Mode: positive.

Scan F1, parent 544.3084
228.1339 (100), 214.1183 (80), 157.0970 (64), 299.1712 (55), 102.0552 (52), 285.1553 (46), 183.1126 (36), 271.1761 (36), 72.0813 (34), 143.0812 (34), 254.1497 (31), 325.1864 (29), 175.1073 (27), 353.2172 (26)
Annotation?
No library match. No formula scored well. Low-mass fragments fit 157.0970 C7H13N2O2+, 143.0812 C6H11N2O2+, 102.0552 C4H8NO2+. RT 416 s.

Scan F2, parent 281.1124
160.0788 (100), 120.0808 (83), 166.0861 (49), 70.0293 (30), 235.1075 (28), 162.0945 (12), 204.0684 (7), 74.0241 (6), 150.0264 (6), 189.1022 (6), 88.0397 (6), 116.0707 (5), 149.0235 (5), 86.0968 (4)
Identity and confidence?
Composition C13H17N2O5+; not identified further. Estimated probability 1.00. RT 417 s.
Assigned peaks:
  70.0293 C3H4NO+
  74.0241 C2H4NO2+
  86.0968 C5H12N+
  88.0397 C3H6NO2+
  116.0707 C5H10NO2+
  120.0808 C8H10N+
  149.0235 C8H5O3+
  166.0861 C9H12NO2+
  189.1022 C11H13N2O+ loss of C2H4O4
  235.1075 C12H15N2O3+ loss of CH2O2

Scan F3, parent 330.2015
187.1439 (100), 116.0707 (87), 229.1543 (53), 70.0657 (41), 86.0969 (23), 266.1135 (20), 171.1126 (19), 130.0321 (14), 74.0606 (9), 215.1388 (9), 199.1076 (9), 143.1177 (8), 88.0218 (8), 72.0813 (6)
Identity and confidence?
C15H28N3O5+; most likely C15H27N3O5 as [M+H]+. No structure assigned. Likely class: Carboxylic acids and derivatives. Estimated probability 0.95. RT 418 s.
Possible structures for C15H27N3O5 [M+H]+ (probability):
  Thr-Ile-Pro, CCC(C)C(NC(=O)C(N)C(C)O)C(=O)N1CCCC1C(=O)O (17%)
  Thr-Leu-Pro, CC(C)CC(NC(=O)C(N)C(C)O)C(=O)N1CCCC1C(=O)O (9%)
  something else (74%)
Assigned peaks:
  70.0657 C4H8N+
  72.0813 C4H10N+
  74.0606 C3H8NO+
  86.0969 C5H12N+
  116.0707 C5H10NO2+
  143.1177 C7H15N2O+
  171.1126 C8H15N2O2+
  187.1439 C9H19N2O2+
  199.1076 C9H15N2O3+
  215.1388 C10H19N2O3+
  229.1543 C11H21N2O3+

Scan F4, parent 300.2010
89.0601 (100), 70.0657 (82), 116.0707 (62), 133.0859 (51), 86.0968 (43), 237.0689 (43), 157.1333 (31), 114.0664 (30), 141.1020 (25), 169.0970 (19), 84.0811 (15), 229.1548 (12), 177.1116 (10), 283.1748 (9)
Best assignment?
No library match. No formula scored well. Low-mass fragments fit 169.0970 C8H13N2O2+, 157.1333 C8H17N2O+, 141.1020 C7H13N2O+, 116.0707 C5H10NO2+, 89.0601 C4H9O2+, 86.0968 C5H12N+, 84.0811 C5H10N+. Often a marker: 89.0601 (polyethylene glycol unit), 86.0968 (leucine or isoleucine immonium), 84.0811 (lysine or pipecolate immonium); isomers are possible. RT 418 s.

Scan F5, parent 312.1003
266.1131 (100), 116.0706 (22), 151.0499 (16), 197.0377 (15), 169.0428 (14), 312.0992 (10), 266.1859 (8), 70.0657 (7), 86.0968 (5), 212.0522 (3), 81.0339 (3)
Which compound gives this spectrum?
Best ion formula, uncertain: C13H18N3O4S+. Estimated probability 0.66. RT 418 s.
Assigned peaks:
  70.0657 C4H8N+
  86.0968 C5H12N+
  116.0706 C5H10NO2+
  151.0499 C7H7N2O2+
  169.0428 C7H9N2OS+
  197.0377 C8H9N2O2S+
  266.1131 C12H16N3O4+ loss of CH2S
  312.0992 C13H18N3O4S+ precursor

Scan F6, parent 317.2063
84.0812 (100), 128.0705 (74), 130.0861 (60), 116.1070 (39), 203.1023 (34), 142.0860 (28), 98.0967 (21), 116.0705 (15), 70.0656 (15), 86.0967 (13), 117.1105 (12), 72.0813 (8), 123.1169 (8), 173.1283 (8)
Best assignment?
C15H29N2O5+; most likely C15H28N2O5 as [M+H]+. No structure assigned. Likely class: Carboxylic acids and derivatives. Estimated probability 0.84. RT 422 s.
Assigned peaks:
  70.0656 C4H8N+
  72.0813 C4H10N+
  84.0812 C5H10N+
  86.0967 C5H12N+
  98.0967 C6H12N+
  116.0705 C5H10NO2+
  116.1070 C6H14NO+
  123.1169 C9H15+
  128.0705 C6H10NO2+
  130.0861 C6H12NO2+
  142.0860 C7H12NO2+
  173.1283 C8H17N2O2+
  203.1023 C8H15N2O4+

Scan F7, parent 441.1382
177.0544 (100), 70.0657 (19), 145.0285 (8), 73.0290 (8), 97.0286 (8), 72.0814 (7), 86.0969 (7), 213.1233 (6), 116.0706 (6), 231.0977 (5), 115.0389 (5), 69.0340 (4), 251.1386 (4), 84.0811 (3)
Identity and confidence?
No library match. No formula scored well. Low-mass fragments fit 116.0706 C5H10NO2+, 97.0286 C5H5O2+, 86.0969 C5H12N+. RT 423 s.

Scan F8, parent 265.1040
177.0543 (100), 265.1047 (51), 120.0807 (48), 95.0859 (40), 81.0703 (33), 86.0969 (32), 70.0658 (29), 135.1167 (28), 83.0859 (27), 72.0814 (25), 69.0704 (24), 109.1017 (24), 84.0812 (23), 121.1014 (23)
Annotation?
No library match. No formula scored well. Low-mass fragments fit 135.1167 C10H15+, 121.1014 C9H13+, 120.0807 C8H10N+, 95.0859 C7H11+, 83.0859 C6H11+, 81.0703 C6H9+. Often a marker: 120.0807 (phenylalanine immonium); isomers are possible. RT 423 s.

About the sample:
Organism or sample type: Mus musculus
Treatment: high-fat diet
Project: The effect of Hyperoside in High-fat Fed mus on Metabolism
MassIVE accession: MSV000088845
